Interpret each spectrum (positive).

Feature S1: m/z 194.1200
194.1169 (100, C11H16NO2+ precursor), 160.8095 (2), 153.0767 (2), 152.1185 (9), 151.0976 (3), 149.0596 (2, C9H9O2+ loss of C2H7N), 136.0872 (3), 135.1168 (10, C10H15+ loss of CHNO2), 135.0441 (52, C8H7O2+ loss of C3H9N), 112.0507 (3), 99.0555 (6), 93.0700 (5, C7H9+), 89.0597 (20), 58.0658 (17, C3H8N+)
-> Likely formula C11H15NO2 ([M+H]+, ion C11H16NO2+). tR 1373 s.

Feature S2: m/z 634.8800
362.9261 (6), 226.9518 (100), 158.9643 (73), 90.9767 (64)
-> Reads as inorganic or metal-containing ion. tR 1367 s.

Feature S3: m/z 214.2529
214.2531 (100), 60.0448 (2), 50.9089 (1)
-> Ion formula C14H32N+; adduct and structure open. This scan alone may not settle the call. tR 1375 s.

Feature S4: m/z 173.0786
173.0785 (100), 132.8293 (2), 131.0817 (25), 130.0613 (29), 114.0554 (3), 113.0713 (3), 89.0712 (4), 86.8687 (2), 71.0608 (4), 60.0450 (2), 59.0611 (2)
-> Formula: undetermined. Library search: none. tR 1367 s.

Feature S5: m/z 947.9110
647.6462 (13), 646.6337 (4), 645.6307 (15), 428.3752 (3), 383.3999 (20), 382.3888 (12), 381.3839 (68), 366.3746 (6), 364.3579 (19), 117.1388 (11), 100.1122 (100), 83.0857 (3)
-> Formula: undetermined. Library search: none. tR 1369 s.

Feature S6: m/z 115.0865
88.0397 (6), 87.0555 (27, C3H7N2O+ loss of C2H4), 85.0400 (15, C3H5N2O+ loss of C2H6), 84.0638 (23), 83.0609 (6, C4H7N2+ loss of CH4O), 75.0105 (5), 74.0606 (5, C3H8NO+ loss of C2H3N), 73.0765 (12, C3H9N2+ loss of C2H2O), 73.0400 (28, C2H5N2O+ loss of C3H6), 69.0704 (7), 67.0294 (100, C3H3N2+ loss of C2H8O), 60.0452 (3)
-> Likely formula C5H10N2O ([M+H]+, ion C5H11N2O+). tR 1382 s.
Ranked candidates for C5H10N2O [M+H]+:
- 4-methoxy-3-methyl-1,2-dihydroimidazole, COC1=CNCN1C 12%
- not listed 88%

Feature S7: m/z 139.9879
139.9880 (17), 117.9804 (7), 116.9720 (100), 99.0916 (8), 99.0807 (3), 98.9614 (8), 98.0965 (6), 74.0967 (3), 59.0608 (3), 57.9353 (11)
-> Reads as nickel adduct ion (NiC4H6N2+). tR 1369 s.

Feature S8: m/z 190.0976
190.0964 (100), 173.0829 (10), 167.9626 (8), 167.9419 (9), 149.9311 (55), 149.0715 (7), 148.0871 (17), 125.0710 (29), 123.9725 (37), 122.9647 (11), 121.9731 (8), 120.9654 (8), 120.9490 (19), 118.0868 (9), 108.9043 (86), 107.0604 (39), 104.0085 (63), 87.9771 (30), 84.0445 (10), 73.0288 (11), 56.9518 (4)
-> Ion formula probably C10H12N3O+. Another ion of the same compound would help confirm this. tR 1367 s.

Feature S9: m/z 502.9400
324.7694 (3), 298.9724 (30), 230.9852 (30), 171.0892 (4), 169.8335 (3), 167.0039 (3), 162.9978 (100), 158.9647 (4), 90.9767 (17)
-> Reads as inorganic or metal-containing ion. tR 1374 s.

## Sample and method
Acquired on: Q-Exactive plus
Sample: run type: blank
Title: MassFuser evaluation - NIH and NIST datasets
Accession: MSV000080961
